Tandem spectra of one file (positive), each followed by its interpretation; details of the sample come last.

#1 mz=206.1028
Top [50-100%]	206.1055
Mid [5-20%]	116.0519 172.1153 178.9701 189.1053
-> Ion C9H20NS2+, likely [M+H]+ of C9H19NS2; structure open. Retention time: 197 s.
Peak assignments: 172.1153 C9H18NS+ (H2S lost) | 116.0519 C5H10NS+ (C4H10S lost)
Ranked candidates for C9H19NS2 [M+H]+: dibutyldithiocarbamic acid, CCCCN(CCCC)C(=S)S (30%) | bis(2-methylpropyl)carbamodithioic acid, CC(C)CN(CC(C)C)C(=S)S (12%) | not listed (58%)

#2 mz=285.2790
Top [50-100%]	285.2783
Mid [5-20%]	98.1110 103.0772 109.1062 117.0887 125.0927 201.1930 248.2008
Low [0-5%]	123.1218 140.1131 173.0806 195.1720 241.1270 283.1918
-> The ion is C18H37O2+. A better scan would help confirm this. Retention time: 212 s.

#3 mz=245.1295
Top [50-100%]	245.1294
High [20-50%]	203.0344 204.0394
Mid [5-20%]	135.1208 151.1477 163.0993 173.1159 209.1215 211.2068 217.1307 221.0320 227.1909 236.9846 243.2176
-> Best ion formula, uncertain: C14H17N2O2+. A better scan would help confirm this. Much of the strong signal is not assigned to this ion. Retention time: 161 s.

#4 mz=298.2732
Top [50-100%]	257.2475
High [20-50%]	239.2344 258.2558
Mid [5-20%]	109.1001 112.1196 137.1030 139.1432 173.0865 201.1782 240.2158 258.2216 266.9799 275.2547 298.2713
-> Best ion formula, uncertain: C18H36NO2+. Retention time: 160 s.
Peak assignments: 298.2713 C18H36NO2+ (precursor) | 257.2475 C16H33O2+ (C2H3N lost) | 239.2344 C16H31O+ (C2H5NO lost) | 109.1001 C8H13+

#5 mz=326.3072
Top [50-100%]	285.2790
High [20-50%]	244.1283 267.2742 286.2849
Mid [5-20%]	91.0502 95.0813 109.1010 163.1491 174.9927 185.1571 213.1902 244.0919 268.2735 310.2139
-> Best ion formula, uncertain: C20H40NO2+. Retention time: 161 s.

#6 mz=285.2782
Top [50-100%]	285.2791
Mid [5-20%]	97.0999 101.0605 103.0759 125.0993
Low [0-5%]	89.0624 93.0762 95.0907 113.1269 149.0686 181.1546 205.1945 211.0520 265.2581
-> The ion is C18H37O2+. Retention time: 209 s.

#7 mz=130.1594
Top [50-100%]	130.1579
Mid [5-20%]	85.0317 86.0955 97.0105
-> Best ion formula, uncertain: C8H20N+. Retention time: 173 s.

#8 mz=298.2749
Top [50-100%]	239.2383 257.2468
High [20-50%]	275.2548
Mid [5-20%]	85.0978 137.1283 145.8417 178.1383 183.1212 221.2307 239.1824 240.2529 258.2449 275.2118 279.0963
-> Best ion formula, uncertain: C18H36NO2+. Retention time: 161 s.
Peak assignments: 258.2449 C15H32NO2+ (C3H4 lost) | 257.2468 C16H33O2+ (C2H3N lost) | 239.2383 C16H31O+ (C2H5NO lost)

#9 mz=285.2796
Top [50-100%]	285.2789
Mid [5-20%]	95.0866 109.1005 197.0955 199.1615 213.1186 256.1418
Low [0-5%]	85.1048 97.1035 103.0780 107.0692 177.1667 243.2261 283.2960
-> The ion is C18H37O2+. A better scan would help confirm this. Retention time: 207 s.

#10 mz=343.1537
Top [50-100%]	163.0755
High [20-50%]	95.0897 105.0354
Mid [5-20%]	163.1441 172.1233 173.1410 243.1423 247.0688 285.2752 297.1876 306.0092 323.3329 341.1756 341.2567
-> [M+H]+ of C20H22O5; best candidate, uncertain: Di(propylene glycol) dibenzoate, CC(COCC(C)OC(=O)c1ccccc1)OC(=O)c1ccccc1. Much of the strong signal is not assigned to this ion. Retention time: 210 s.

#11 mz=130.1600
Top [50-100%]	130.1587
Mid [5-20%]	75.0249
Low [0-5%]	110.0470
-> Best ion formula, uncertain: C8H20N+. A better scan would help confirm this. Retention time: 161 s.

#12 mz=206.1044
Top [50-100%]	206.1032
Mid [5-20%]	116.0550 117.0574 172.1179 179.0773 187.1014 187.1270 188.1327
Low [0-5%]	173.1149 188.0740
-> Best ion formula, uncertain: C9H20NS2+. A better scan would help confirm this. Retention time: 196 s.

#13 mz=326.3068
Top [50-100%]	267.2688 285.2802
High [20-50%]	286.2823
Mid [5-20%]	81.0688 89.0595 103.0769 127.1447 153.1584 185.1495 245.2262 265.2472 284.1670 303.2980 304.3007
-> Best ion formula, uncertain: C20H40NO2+. Retention time: 191 s.
Peak assignments: 285.2802 C18H37O2+ (C2H3N lost) | 267.2688 C18H35O+ (C2H5NO lost) | 245.2262 C18H29+ (C2H11NO2 lost) | 103.0769 C5H11O2+ | 81.0688 C6H9+

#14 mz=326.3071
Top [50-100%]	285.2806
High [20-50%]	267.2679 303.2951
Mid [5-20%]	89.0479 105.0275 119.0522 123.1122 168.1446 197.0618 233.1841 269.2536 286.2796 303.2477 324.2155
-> Best ion formula, uncertain: C20H40NO2+. Retention time: 196 s.
Peak assignments: 285.2806 C18H37O2+ (C2H3N lost) | 267.2679 C18H35O+ (C2H5NO lost)

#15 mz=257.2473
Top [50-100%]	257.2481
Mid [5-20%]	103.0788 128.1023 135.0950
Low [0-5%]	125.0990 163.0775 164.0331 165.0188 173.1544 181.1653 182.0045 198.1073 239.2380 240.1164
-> Best ion formula, uncertain: C16H33O2+. Retention time: 169 s.

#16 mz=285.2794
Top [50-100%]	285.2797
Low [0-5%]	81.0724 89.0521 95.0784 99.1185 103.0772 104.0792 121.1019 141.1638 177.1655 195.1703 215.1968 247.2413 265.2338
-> Best ion formula, uncertain: C18H37O2+. A better scan would help confirm this. Retention time: 194 s.

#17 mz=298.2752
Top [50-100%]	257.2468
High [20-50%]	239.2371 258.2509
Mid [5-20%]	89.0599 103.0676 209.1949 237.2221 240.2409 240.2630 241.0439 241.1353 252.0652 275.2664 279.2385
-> Best ion formula, uncertain: C18H36NO2+. Retention time: 184 s.
Peak assignments: 257.2468 C16H33O2+ (C2H3N lost) | 239.2371 C16H31O+ (C2H5NO lost) | 237.2221 C16H29O+ (C2H7NO lost)

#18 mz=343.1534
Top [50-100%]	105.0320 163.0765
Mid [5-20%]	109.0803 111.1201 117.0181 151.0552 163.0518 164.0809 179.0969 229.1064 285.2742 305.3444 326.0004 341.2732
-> [M+H]+ of C20H22O5; best candidate, uncertain: Di(propylene glycol) dibenzoate, CC(COCC(C)OC(=O)c1ccccc1)OC(=O)c1ccccc1. Retention time: 175 s.
Peak assignments: 229.1064 C11H17O5+ | 163.0765 C10H11O2+ | 151.0552 C12H7+ | 117.0181 C4H5O4+ | 105.0320 C7H5O+
Ranked candidates for C20H22O5 [M+H]+: Di(propylene glycol) dibenzoate, CC(COCC(C)OC(=O)c1ccccc1)OC(=O)c1ccccc1 (57%) | 3-(3-benzoyloxypropoxy)propyl benzoate, O=C(OCCCOCCCOC(=O)c1ccccc1)c1ccccc1 (11%) | 2-(2-benzoyloxypropoxy)propyl benzoate, CC(COC(=O)c1ccccc1)OCC(C)OC(=O)c1ccccc1 (10%) | not listed (22%)

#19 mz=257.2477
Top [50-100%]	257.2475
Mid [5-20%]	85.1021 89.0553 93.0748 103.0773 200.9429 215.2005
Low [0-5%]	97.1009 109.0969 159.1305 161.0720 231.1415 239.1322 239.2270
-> Best ion formula, uncertain: C16H33O2+. Retention time: 182 s.

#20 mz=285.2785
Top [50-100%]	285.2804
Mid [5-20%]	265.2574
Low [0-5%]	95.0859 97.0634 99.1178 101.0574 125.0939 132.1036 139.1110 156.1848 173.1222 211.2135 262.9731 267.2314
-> Best ion formula, uncertain: C18H37O2+. Retention time: 172 s.

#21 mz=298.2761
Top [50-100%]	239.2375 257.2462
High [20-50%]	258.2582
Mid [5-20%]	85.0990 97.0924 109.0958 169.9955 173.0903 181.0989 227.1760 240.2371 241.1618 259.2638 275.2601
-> Best ion formula, uncertain: C18H36NO2+. A better scan would help confirm this. Retention time: 191 s.
Peak assignments: 257.2462 C16H33O2+ (C2H3N lost) | 239.2375 C16H31O+ (C2H5NO lost)

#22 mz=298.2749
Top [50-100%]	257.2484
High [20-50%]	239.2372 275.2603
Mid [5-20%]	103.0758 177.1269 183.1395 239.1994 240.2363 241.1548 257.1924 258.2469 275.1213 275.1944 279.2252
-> Best ion formula, uncertain: C18H36NO2+. Retention time: 199 s.
Peak assignments: 257.2484 C16H33O2+ (C2H3N lost) | 239.2372 C16H31O+ (C2H5NO lost) | 239.1994 C15H27O2+ (C3H9N lost) | 183.1395 C11H19O2+ | 103.0758 C5H11O2+

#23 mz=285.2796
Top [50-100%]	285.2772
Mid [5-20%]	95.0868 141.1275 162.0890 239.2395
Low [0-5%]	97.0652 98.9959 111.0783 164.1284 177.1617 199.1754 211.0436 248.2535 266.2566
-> Best ion formula, uncertain: C18H37O2+. A better scan would help confirm this. Retention time: 176 s.

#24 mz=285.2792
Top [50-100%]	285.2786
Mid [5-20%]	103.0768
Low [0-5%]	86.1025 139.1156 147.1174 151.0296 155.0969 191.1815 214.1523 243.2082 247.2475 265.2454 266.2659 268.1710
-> Best ion formula, uncertain: C18H37O2+. Retention time: 181 s.

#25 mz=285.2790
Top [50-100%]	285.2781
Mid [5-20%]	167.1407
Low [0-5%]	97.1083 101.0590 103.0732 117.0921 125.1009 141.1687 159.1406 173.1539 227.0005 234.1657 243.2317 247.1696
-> Mass differences fit C3H6 to 243.2317. No formula scored well. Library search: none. Retention time: 188 s.

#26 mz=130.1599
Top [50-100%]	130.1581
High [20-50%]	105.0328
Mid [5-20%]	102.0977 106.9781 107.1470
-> Best ion formula, uncertain: C8H20N+. A better scan would help confirm this. Retention time: 201 s.

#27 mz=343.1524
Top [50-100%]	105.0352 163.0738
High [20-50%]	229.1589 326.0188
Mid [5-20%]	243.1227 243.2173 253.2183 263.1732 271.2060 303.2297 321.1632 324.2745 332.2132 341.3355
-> [M+H]+ of C20H22O5; a weak lead is Di(propylene glycol) dibenzoate, CC(COCC(C)OC(=O)c1ccccc1)OC(=O)c1ccccc1 or something close to it. Retention time: 177 s.

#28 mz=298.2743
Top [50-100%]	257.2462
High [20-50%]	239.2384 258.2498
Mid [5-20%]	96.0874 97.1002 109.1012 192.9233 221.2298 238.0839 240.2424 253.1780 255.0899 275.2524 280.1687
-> Best ion formula, uncertain: C18H36NO2+. Retention time: 200 s.
Peak assignments: 257.2462 C16H33O2+ (C2H3N lost) | 239.2384 C16H31O+ (C2H5NO lost) | 109.1012 C8H13+ | 97.1002 C7H13+

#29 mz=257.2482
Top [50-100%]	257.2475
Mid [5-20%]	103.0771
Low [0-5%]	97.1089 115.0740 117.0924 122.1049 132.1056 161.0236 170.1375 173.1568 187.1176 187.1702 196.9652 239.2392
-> Mass differences fit H2O to 239.2392. Fragments with one fitting formula: 103.0771 C5H11O2+. No formula scored well. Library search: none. Retention time: 164 s.

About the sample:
Acquired on: maXis
Sample: run type: blank
Data set: Staphylococcus healthy skin isolates
